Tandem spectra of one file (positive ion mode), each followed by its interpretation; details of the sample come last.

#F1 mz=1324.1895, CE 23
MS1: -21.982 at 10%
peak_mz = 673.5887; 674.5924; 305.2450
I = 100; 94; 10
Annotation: Tentative composition C90H156NaO4+. Some main peaks are unassigned, so the spectrum may be mixed. RT = 12.4 min

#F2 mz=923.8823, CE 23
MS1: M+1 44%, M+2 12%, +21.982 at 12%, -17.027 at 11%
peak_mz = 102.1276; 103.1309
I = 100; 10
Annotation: Tentative composition C58H116NO6+. The selected precursor is its M+1 isotope peak. Confidence 0.78. RT = 12.4 min

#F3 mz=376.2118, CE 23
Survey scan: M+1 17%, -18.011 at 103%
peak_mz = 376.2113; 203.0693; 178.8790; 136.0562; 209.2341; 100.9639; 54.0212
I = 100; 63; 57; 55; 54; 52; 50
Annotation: Tentative composition C21H30NO5+. A better scan would help confirm this. Some main peaks are unassigned, so the spectrum may be mixed. RT = 12.4 min

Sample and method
Sample origin: Homo sapiens
Instrument: Thermo Orbitrap Exploris 240
Treatment: HCMV infection (TB40/E-GFP)
Strain: HFF-hTERT fibroblasts
Material: cultured fibroblast cells
Time: 48 hours post infection
Sample: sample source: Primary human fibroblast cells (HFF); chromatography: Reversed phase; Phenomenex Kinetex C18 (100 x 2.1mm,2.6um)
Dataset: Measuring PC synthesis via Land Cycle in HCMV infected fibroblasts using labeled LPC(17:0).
